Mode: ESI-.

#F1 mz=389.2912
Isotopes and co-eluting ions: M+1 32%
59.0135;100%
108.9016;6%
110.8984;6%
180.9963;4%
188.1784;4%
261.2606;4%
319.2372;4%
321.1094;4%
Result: Best ion formula, uncertain: C21H41O6-. Estimated probability 0.79. It comes off at 21.3 min. Energy setting: 35.
Peaks: 59.0135: C2H3O2-

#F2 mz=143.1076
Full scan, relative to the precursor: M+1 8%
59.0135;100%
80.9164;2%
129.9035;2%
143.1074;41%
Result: Likely formula C8H16O2 ([M-H]-, ion C8H15O2-). Estimated probability 0.84. It comes off at 21.4 min. Energy setting: 35.
Peaks: 59.0135: C2H3O2- loss of C6H12; 143.1074: precursor
Possible structures for C8H16O2 [M-H]- (probability): octanoate, CCCCCCCC(=O)O (9%); Hexyl acetate, CCCCCCOC(C)=O (6%); 3,3-dimethylhexanoic acid, CCCC(C)(C)CC(=O)O (3%); oct-4-ene-1,2-diol, CCCC=CCC(O)CO (3%); 3,5-dimethylhexanoic acid, CC(C)CC(C)CC(=O)O (3%); other (76%)

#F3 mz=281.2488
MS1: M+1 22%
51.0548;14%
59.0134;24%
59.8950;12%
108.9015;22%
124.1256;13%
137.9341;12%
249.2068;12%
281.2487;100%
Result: Best ion formula, uncertain: C18H33O2-. It comes off at 21.4 min. Energy setting: 35.

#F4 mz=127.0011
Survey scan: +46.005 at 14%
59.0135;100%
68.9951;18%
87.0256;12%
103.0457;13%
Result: Best ion formula, uncertain: C3H2F3O2-. Much of the strong signal is not assigned to this ion. It comes off at 21.3 min. Energy setting: 35.

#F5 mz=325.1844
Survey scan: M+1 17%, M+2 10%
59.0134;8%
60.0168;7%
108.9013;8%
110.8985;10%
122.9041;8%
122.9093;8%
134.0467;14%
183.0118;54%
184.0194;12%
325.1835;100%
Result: Likely formula C18H30O3S ([M-H]-, ion C18H29O3S-). Class: Benzene and substituted derivatives. A better scan would help confirm this. Estimated probability 0.90. It comes off at 21.4 min. Energy setting: 35.
Peaks: 59.0134: C2H3O2-; 183.0118: C8H7O3S-; 184.0194: C8H8O3S-•; 325.1835: precursor

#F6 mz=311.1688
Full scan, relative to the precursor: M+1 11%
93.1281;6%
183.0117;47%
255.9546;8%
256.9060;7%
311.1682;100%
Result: Likely C11-LAS, CCCCCCC(CCCC)c1ccc(S(=O)(=O)O)cc1 or a close isomer (C17H28O3S, [M-H]-). Estimated probability 0.71. It comes off at 21.3 min. Energy setting: 35.
Peaks: 183.0117: C8H7O3S-; 311.1682: precursor
Possible structures for C17H28O3S [M-H]- (probability): C11-LAS, CCCCCCC(CCCC)c1ccc(S(=O)(=O)O)cc1 (28%); 4-undecan-3-ylbenzenesulfonic acid, CCCCCCCCC(CC)c1ccc(S(=O)(=O)O)cc1 (11%); 4-undecylbenzenesulfonic acid, CCCCCCCCCCCc1ccc(S(=O)(=O)O)cc1 (4%); other (57%)

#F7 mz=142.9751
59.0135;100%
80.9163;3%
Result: Best ion formula, uncertain: C2H4ClO5-. Another ion of the same compound would help confirm this. Estimated probability 0.77. The spectrum may be mixed. It comes off at 21.3 min. Energy setting: 35.

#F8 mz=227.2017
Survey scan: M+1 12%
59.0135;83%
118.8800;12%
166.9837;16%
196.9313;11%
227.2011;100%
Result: Likely formula C14H28O2 ([M-H]-, ion C14H27O2-). Estimated probability 0.78. It comes off at 21.4 min. Energy setting: 35.
Peaks: 59.0135: C2H3O2-; 227.2011: precursor
Possible structures for C14H28O2 [M-H]- (probability): Dodecyl acetate, CCCCCCCCCCCCOC(C)=O (25%); dodecan-6-yl acetate, CCCCCCC(CCCCC)OC(C)=O (4%); other (71%)

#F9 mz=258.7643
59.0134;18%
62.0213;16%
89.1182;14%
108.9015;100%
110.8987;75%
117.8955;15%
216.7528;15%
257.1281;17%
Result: Reads as inorganic or metal-containing ion. Estimated probability 0.80. It comes off at 21.4 min. Energy setting: 35.

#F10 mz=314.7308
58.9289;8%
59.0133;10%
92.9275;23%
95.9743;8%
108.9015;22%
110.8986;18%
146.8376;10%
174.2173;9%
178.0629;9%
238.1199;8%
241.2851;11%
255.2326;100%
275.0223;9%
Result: Reads as inorganic or metal-containing ion. Estimated probability 0.80. It comes off at 21.4 min. Energy setting: 35.

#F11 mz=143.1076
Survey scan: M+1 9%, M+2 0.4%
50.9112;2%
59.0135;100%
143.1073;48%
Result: Likely formula C8H16O2 ([M-H]-, ion C8H15O2-). Estimated probability 0.79. It comes off at 21.3 min. Energy setting: 35.
Peaks: 59.0135: C2H3O2- loss of C6H12; 143.1073: precursor
Possible structures for C8H16O2 [M-H]- (probability): Hexyl acetate, CCCCCCOC(C)=O (25%); other (75%)

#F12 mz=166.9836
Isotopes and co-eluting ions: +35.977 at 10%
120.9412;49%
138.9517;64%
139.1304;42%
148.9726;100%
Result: Reads as inorganic or metal-containing ion. Estimated probability 0.65. It comes off at 21.4 min. Energy setting: 35.

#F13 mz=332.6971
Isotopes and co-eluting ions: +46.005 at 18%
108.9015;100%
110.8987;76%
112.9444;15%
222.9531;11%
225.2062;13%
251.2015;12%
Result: Reads as inorganic or metal-containing ion. Estimated probability 0.65. It comes off at 21.4 min. Energy setting: 35.

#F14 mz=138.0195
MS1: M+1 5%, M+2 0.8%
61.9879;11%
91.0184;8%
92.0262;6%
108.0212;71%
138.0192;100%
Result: Ion formula C6H4NO3-; adduct and structure open. It comes off at 21.4 min. Energy setting: 35.

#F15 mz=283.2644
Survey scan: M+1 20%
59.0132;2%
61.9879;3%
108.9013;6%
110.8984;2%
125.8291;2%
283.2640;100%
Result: Best ion formula, uncertain: C18H35O2-. It comes off at 21.4 min. Energy setting: 35.

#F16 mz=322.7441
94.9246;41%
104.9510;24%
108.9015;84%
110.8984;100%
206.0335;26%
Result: Reads as inorganic or metal-containing ion. Estimated probability 0.80. It comes off at 21.4 min. Energy setting: 35.

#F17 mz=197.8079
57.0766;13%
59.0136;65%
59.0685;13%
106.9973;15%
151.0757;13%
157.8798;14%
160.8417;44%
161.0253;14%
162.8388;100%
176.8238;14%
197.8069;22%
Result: Reads as inorganic or metal-containing ion. A better scan would help confirm this. Estimated probability 0.78. It comes off at 21.3 min. Energy setting: 35.

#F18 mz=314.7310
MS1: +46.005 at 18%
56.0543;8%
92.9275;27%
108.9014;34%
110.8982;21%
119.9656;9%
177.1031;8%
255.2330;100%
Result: Reads as inorganic or metal-containing ion. Estimated probability 0.80. It comes off at 21.3 min. Energy setting: 35.

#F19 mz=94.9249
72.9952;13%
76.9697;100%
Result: Reads as inorganic or metal-containing ion. A better scan would help confirm this. Estimated probability 0.78. It comes off at 21.3 min. Energy setting: 35.

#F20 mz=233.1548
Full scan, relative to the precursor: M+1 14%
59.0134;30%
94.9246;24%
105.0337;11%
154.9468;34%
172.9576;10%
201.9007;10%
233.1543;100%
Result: Ion formula C15H21O2-; adduct and structure open. A better scan would help confirm this. It comes off at 21.4 min. Energy setting: 35.

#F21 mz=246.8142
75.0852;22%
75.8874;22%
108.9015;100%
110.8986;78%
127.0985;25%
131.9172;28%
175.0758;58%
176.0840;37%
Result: Reads as inorganic or metal-containing ion. A better scan would help confirm this. Estimated probability 0.78. The spectrum may be mixed. It comes off at 21.4 min. Energy setting: 35.

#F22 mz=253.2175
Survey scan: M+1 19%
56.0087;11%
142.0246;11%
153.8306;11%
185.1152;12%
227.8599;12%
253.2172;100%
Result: Best ion formula, uncertain: C16H29O2-. It comes off at 21.4 min. Energy setting: 35.

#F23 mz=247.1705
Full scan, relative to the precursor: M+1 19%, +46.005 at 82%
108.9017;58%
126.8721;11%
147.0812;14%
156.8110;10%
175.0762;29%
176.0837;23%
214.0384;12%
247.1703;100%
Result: Best ion formula, uncertain: C16H23O2-. It comes off at 21.3 min. Energy setting: 35.

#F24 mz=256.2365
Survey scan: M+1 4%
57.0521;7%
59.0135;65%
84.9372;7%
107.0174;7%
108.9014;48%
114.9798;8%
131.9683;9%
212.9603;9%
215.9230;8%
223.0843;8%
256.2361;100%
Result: Ion formula C16H31O2-; adduct and structure open. The selected precursor is its M+1 isotope peak. It comes off at 21.4 min. Energy setting: 35.

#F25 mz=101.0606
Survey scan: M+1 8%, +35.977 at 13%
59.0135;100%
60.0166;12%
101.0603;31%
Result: Likely formula C5H10O2 ([M-H]-, ion C5H9O2-). Estimated probability 0.78. It comes off at 21.3 min. Energy setting: 35.
Peaks: 59.0135: C2H3O2- loss of C3H6; 101.0603: precursor
Possible structures for C5H10O2 [M-H]- (probability): Propyl acetate, CCCOC(C)=O (14%); Isopropyl acetate, CC(=O)OC(C)C (11%); other (75%)

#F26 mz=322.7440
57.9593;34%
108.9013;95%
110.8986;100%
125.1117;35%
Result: Reads as inorganic or metal-containing ion. Estimated probability 0.65. It comes off at 21.3 min. Energy setting: 35.

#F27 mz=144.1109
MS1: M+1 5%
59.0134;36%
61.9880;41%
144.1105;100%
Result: Best ion formula, uncertain: C8H15O2-. The selected precursor is its M+1 isotope peak. It comes off at 21.3 min. Energy setting: 35.

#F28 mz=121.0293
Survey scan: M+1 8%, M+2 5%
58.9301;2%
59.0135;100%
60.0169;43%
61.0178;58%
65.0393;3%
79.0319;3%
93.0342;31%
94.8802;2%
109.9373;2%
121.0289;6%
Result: Likely formula C7H6O2 ([M-H]-, ion C7H5O2-). It comes off at 21.3 min. Energy setting: 35.

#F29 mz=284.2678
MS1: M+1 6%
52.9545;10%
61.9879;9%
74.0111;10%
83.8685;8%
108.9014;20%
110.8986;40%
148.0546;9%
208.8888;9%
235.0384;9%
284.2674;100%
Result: Best ion formula, uncertain: C18H35O2-. The selected precursor is its M+1 isotope peak. It comes off at 21.4 min. Energy setting: 35.

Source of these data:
Species: Vibrio cholerae
Acquired on: Thermo Fusion Orbitrap
Study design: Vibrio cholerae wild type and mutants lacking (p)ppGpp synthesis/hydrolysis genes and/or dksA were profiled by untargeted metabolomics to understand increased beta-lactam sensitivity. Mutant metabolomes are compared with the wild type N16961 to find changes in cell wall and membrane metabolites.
Material: bacterial cells
Method: hilic neg
Strain: N16961 background
Title: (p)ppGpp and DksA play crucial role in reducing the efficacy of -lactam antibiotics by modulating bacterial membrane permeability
